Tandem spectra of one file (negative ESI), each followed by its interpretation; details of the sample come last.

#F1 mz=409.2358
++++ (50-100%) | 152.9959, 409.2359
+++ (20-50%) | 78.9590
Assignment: Likely the lipid LPA 16:0 (C19H39O7P, [M-H]-).
Peak assignments: 78.9590 = O3P- | 152.9959 = C3H6O5P- | 409.2359 = C19H38O7P- precursor

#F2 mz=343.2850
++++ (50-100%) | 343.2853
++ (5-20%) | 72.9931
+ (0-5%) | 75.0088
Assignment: Likely formula C20H40O4 ([M-H]-, ion C20H39O4-). Class: Fatty Acyls.
Peak assignments: 72.9931 = C2HO3- | 75.0088 = C2H3O3- | 343.2853 = C20H39O4- precursor
Chance of each structure for C20H40O4 [M-H]-: 2,3-dihydroxy-3,7,11,15-tetramethylhexadecanoic acid, CC(C)CCCC(C)CCCC(C)CCCC(C)(O)C(O)C(=O)O 16% | 2,3-dihydroxyicosanoic acid, CCCCCCCCCCCCCCCCCC(O)C(O)C(=O)O 13% | CCCCCCCCCCCCCCCCCCOOCC(=O)O (in silico) 5% | 2-(2,4-dibutyl-1-hydroxydecoxy)acetic acid, CCCCCCC(CCCC)CC(CCCC)C(O)OCC(=O)O 4% | other 62%

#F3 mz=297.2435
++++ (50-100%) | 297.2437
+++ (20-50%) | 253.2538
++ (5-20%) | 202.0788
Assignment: Ion formula C18H33O3-; adduct and structure open. Class: Fatty Acyls. A better scan would help confirm this.
Peak assignments: 253.2538 = C17H33O- (loss of CO2) | 297.2437 = C18H33O3- precursor

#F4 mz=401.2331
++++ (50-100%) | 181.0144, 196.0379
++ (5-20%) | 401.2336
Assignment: Likely formula C24H34O5 ([M-H]-, ion C24H33O5-). Class: Prenol lipids.
Peak assignments: 181.0144 = C8H5O5- | 196.0379 = C9H8O5-• | 401.2336 = C24H33O5- precursor
Chance of each structure for C24H34O5 [M-H]-: COC(=O)c1cc(O)c(OCC=C(C)CCC=C(C)CCC=C(C)C)c(OC)c1 (in silico) 14% | COC(=O)c1cc(OC)c(O)c(OCC=C(C)CCC=C(C)CCC=C(C)C)c1 (in silico) 3% | other 83%

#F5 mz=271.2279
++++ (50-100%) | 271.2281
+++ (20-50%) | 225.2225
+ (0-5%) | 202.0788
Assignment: Ion formula C16H31O3-; adduct and structure open. Class: Fatty Acyls. A better scan would help confirm this.
Peak assignments: 225.2225 = C15H29O- (loss of CH2O2) | 271.2281 = C16H31O3- precursor

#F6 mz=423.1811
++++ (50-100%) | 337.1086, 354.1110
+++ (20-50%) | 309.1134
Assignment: Likely formula C25H28O6 ([M-H]-, ion C25H27O6-).
Peak assignments: 309.1134 = C19H17O4- (loss of C6H10O2) | 337.1086 = C20H17O5- (loss of C5H10O) | 354.1110 = C20H18O6-•

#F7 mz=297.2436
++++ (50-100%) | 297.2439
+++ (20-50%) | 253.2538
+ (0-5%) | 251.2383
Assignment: Ion formula C18H33O3-; adduct and structure open. Class: Fatty Acyls.
Peak assignments: 251.2383 = C17H31O- (loss of CH2O2) | 253.2538 = C17H33O- (loss of CO2) | 297.2439 = C18H33O3- precursor

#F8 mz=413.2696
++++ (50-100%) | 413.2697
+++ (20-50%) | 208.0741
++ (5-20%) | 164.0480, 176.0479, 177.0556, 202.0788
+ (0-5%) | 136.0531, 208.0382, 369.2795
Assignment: [M-H]- of C26H38O4; best candidate, uncertain: COC(=O)C1=C(C)C(C)(CC=C(C)CCC=C(C)CCC=C(C)C)C(=O)C(C)=C1O. Class: Prenol lipids.
Peak assignments: 136.0531 = C8H8O2-• | 164.0480 = C9H8O3-• | 176.0479 = C10H8O3-• | 177.0556 = C10H9O3- | 208.0741 = C11H12O4-• | 369.2795 = C25H37O2- (loss of CO2) | 413.2697 = C26H37O4- precursor
Chance of each structure for C26H38O4 [M-H]-: COC(=O)C1=C(C)C(C)(CC=C(C)CCC=C(C)CCC=C(C)C)C(=O)C(C)=C1O 52% | other 48%

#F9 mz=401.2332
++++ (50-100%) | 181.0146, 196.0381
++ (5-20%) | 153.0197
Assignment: Likely formula C24H34O5 ([M-H]-, ion C24H33O5-). Class: Prenol lipids.
Peak assignments: 153.0197 = C7H5O4- | 181.0146 = C8H5O5- | 196.0381 = C9H8O5-•
Chance of each structure for C24H34O5 [M-H]-: COC(=O)c1cc(O)c(OCC=C(C)CCC=C(C)CCC=C(C)C)c(OC)c1 (in silico) 14% | COC(=O)c1cc(OC)c(O)c(OCC=C(C)CCC=C(C)CCC=C(C)C)c1 (in silico) 3% | other 83%

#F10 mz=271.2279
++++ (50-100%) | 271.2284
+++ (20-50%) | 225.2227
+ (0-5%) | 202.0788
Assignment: Ion formula C16H31O3-; adduct and structure open. Class: Fatty Acyls. A better scan would help confirm this.
Peak assignments: 225.2227 = C15H29O- (loss of CH2O2) | 271.2284 = C16H31O3- precursor

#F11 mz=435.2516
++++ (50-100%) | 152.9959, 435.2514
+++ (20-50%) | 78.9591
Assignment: Likely formula C21H41O7P ([M-H]-, ion C21H40O7P-). Class: Glycerophospholipids.
Peak assignments: 78.9591 = O3P- | 152.9959 = C3H6O5P- | 435.2514 = C21H40O7P- precursor

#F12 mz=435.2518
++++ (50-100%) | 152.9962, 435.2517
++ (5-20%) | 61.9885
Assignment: Ion formula C21H40O7P-; adduct and structure open. Class: Glycerophospholipids.
Peak assignments: 152.9962 = C3H6O5P- | 435.2517 = C21H40O7P- precursor

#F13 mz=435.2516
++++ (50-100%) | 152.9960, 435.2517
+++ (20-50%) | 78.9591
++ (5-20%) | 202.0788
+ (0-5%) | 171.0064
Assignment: Likely formula C21H41O7P ([M-H]-, ion C21H40O7P-). Class: Glycerophospholipids.
Peak assignments: 78.9591 = O3P- | 152.9960 = C3H6O5P- | 435.2517 = C21H40O7P- precursor

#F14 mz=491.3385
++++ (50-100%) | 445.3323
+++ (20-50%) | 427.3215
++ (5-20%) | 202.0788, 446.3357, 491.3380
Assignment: Best ion formula, uncertain: C29H47O6-.
Peak assignments: 427.3215 = C28H43O3- (loss of CH2O2 + H2O) | 445.3323 = C28H45O4- (loss of CH2O2) | 491.3380 = C29H47O6- precursor

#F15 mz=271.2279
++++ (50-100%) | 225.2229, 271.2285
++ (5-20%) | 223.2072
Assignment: Ion formula C16H31O3-; adduct and structure open. Class: Fatty Acyls.
Peak assignments: 223.2072 = C15H27O- (loss of CH4O2) | 225.2229 = C15H29O- (loss of CH2O2) | 271.2285 = C16H31O3- precursor

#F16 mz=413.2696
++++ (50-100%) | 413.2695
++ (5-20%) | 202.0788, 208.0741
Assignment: Best ion formula, uncertain: C26H37O4-.
Peak assignments: 208.0741 = C11H12O4-• | 413.2695 = C26H37O4- precursor

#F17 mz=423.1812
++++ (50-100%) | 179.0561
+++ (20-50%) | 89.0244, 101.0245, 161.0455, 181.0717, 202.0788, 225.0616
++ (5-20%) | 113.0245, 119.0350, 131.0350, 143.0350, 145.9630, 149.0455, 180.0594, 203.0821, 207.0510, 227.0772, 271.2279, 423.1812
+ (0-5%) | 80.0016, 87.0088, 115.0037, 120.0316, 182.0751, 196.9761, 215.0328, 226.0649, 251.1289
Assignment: Likely formula C25H28O6 ([M-H]-, ion C25H27O6-). A better scan would help confirm this.
Peak assignments: 89.0244 = C3H5O3- | 101.0245 = C4H5O3- | 113.0245 = C5H5O3- | 119.0350 = C4H7O4- | 131.0350 = C5H7O4- | 143.0350 = C6H7O4- | 149.0455 = C5H9O5- | 161.0455 = C6H9O5- | 179.0561 = C6H11O6- | 181.0717 = C6H13O6- | 423.1812 = C25H27O6- precursor
Chance of each structure for C25H28O6 [M-H]-: arugosin A (hydroxy-aldehyde form), CC(C)=CCOc1c(C)cc(O)c(C(=O)c2c(O)ccc(CC=C(C)C)c2O)c1C=O 8% | arugosin A (lactol form), CC(C)=CCOc1c(C)cc(O)c2c1C(O)Oc1ccc(CC=C(C)C)c(O)c1C2=O 6% | C=C(C)CCc1ccc(O)c2c1OC(O)c1c(OCC=C(C)C)c(C)cc(O)c1C2=O 6% | variecoxanthone C, CC(C)=CCOc1c(C)cc2oc3c(CC4OC4(C)C)ccc(O)c3c(=O)c2c1CO 4% | other 76%

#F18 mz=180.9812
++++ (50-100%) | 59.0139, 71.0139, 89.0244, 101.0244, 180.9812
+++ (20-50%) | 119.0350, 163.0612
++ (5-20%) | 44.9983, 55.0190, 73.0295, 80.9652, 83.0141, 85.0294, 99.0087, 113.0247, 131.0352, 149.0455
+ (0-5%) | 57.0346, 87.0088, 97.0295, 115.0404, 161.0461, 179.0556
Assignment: Likely formula C4H6O6S ([M-H]-, ion C4H5O6S-).
Peak assignments: 44.9983 = CHO2- (loss of C3H4O4S) | 55.0190 = C3H3O- (loss of CH2O5S) | 59.0139 = C2H3O2- (loss of C2H2O4S) | 71.0139 = C3H3O2- (loss of CH2O4S) | 73.0295 = C3H5O2- (loss of CO4S) | 80.9652 = HO3S- (loss of C4H4O3) | 83.0141 = C4H3O2- (loss of H2O4S) | 85.0294 = C4H5O2- (loss of O4S) | 87.0088 = C3H3O3- (loss of CH2O3S) | 89.0244 = C3H5O3- (loss of CO3S) | 99.0087 = C4H3O3- (loss of H2O3S) | 101.0244 = C4H5O3- (loss of SO3) | 180.9812 = C4H5O6S- precursor
Chance of each structure for C4H6O6S [M-H]-: 4-oxo-4-sulfobutanoic acid, O=C(O)CCC(=O)S(=O)(=O)O 18% | 2-oxo-4-sulfobutanoic acid, O=C(O)C(=O)CCS(=O)(=O)O (in silico) 4% | other 78%

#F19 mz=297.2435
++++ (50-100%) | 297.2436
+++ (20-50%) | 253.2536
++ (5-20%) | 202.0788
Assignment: Ion formula C18H33O3-; adduct and structure open. Class: Fatty Acyls. A better scan would help confirm this.
Peak assignments: 253.2536 = C17H33O- (loss of CO2) | 297.2436 = C18H33O3- precursor
